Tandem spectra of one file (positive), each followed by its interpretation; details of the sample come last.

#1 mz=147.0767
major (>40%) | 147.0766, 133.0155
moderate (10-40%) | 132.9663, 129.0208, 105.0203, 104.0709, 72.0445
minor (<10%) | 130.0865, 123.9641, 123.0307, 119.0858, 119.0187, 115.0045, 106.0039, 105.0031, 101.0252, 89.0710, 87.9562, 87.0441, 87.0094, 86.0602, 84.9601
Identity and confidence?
Composition C5H11N2O3+; not identified further. A better scan would help confirm this. RT = 3.9 min

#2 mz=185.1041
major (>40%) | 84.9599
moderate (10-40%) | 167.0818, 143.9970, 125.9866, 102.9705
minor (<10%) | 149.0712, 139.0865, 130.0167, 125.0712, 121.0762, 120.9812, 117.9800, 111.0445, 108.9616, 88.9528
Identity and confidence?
Ion formula probably C7H13N4O2+. A better scan would help confirm this. Some main peaks are unassigned, so the spectrum may be mixed. RT = 3.9 min

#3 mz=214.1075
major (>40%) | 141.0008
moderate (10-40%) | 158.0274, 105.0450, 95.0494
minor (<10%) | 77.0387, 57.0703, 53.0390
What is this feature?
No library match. Formula: undetermined. By mass alone: 105.0450 C6H5N2+, 95.0494 C6H7O+, 77.0387 C6H5+, 57.0703 C4H9+, 53.0390 C4H5+. RT = 4.0 min

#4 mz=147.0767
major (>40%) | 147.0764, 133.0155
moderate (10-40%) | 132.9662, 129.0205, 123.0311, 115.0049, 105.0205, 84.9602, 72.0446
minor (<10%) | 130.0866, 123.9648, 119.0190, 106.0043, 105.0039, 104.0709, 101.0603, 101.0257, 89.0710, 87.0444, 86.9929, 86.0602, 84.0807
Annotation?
Composition C5H11N2O3+; not identified further. A better scan would help confirm this. RT = 4.0 min

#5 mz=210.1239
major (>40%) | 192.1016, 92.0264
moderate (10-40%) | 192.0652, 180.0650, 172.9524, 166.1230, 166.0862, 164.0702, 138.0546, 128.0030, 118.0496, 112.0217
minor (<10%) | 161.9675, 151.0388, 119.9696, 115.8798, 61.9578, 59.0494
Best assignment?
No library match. Formula: undetermined. By mass alone: 166.1230 C10H16NO+, 59.0494 C3H7O+. RT = 4.0 min

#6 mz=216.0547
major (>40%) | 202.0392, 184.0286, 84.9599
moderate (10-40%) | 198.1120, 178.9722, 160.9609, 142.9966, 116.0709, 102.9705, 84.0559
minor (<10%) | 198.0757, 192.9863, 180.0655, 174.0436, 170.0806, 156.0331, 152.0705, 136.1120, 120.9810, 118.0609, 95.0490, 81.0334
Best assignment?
Probably not a sample metabolite as such: calcium adduct ion, CaC7H14NO4+. Confidence 0.59. RT = 3.9 min

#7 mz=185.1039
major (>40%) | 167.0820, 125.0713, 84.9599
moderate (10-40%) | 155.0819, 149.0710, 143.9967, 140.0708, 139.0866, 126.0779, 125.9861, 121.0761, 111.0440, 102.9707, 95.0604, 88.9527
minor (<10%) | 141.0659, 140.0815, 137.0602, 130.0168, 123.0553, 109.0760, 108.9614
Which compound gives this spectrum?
Ion formula probably C7H13N4O2+. A better scan would help confirm this. RT = 4.0 min

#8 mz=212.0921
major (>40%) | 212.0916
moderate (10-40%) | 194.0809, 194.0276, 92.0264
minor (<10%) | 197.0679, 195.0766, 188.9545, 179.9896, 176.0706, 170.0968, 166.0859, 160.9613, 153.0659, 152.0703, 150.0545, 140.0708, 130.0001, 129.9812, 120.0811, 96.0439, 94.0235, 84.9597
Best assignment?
Ion formula probably C10H14NO4+. Confidence 0.64. RT = 3.9 min.
Assigned peaks: m/z 212.0916 C10H14NO4+ (precursor); m/z 194.0809 C10H12NO3+ loss of H2O; m/z 176.0706 C10H10NO2+ loss of 2 H2O; m/z 166.0859 C9H12NO2+ loss of CH2O2; m/z 152.0703 C8H10NO2+ loss of C2H4O2; m/z 150.0545 C8H8NO2+ loss of C2H6O2; m/z 140.0708 C7H10NO2+ loss of C3H4O2; m/z 120.0811 C8H10N+ loss of C2H4O4; m/z 96.0439 C5H6NO+ loss of C5H8O3; m/z 92.0264 C6H4O+•

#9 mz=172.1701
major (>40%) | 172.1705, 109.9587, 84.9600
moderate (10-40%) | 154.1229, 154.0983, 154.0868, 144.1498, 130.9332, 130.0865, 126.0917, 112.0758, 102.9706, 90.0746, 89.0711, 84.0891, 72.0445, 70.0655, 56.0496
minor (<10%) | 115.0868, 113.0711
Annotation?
Ion formula probably C10H22NO+. A better scan would help confirm this. RT = 4.0 min

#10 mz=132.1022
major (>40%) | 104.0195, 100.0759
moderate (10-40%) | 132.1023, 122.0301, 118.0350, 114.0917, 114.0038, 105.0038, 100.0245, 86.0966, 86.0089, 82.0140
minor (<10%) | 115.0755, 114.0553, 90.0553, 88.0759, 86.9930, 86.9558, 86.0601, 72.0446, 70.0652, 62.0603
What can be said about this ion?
C6H14NO2+; most likely C6H13NO2 as [M+H]+. No structure assigned. Some main peaks are unassigned, so the spectrum may be mixed. RT = 3.9 min

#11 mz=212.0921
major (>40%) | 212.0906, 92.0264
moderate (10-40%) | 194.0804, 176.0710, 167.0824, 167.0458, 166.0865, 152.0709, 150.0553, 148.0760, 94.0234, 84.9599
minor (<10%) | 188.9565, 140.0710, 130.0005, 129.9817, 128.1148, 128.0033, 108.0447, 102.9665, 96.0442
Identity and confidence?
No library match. Formula: undetermined. Precursor loses 2 H2O to 176.0710, CH2O2 to 166.0865, C2H4O2 to 152.0709, CH2O2 + H2O to 148.0760. By mass alone: 167.0824 C8H11N2O2+, 152.0709 C8H10NO2+, 140.0710 C7H10NO2+, 108.0447 C6H6NO+. RT = 4.0 min

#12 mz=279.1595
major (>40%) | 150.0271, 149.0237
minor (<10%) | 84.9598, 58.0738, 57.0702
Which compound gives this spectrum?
Tentatively Dibutyl phthalate, CCCCOC(=O)c1ccccc1C(=O)OCCCC or a related isomer (C16H22O4, [M+H]+). Class: Benzene and substituted derivatives. Confidence 0.52. RT = 4.0 min.
Structure candidates for C16H22O4 [M+H]+, most likely first: Dibutyl phthalate, CCCCOC(=O)c1ccccc1C(=O)OCCCC (29%); Diisobutyl phthalate, CC(C)COC(=O)c1ccccc1C(=O)OCC(C)C (8%); Octyl hydrogen phthalate, CCCCCCCCOC(=O)c1ccccc1C(=O)O (4%); something else (59%)
Assigned peaks: m/z 149.0237 C8H5O3+ loss of C8H18O; m/z 57.0702 C4H9+

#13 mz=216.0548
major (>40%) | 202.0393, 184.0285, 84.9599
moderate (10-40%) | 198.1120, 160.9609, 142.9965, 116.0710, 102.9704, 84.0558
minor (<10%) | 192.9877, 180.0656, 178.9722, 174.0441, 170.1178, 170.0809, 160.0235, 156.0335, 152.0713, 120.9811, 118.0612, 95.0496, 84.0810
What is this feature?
Probably not a sample metabolite as such: calcium adduct ion, CaC7H14NO4+. Confidence 0.59. RT = 4.0 min

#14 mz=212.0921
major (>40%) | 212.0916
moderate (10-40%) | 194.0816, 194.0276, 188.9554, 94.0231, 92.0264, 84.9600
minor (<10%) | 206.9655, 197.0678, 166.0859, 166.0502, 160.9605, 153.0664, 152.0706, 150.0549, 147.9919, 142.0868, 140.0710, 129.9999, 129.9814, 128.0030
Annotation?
Ion formula probably C10H14NO4+. RT = 3.9 min

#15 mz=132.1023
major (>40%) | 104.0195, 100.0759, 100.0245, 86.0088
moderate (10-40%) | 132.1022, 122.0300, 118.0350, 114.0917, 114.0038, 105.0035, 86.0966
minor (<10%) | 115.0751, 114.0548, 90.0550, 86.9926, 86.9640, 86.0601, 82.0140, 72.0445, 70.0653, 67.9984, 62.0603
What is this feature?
C6H14NO2+; most likely C6H13NO2 as [M+H]+. No structure assigned. Some main peaks are unassigned, so the spectrum may be mixed. RT = 3.9 min

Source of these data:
Mass spectrometer: Q Exactive
Preparation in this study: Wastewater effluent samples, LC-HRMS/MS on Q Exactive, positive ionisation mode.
Method: positive mode LC-MS/MS Q Exactive
Material: wastewater effluent
Title: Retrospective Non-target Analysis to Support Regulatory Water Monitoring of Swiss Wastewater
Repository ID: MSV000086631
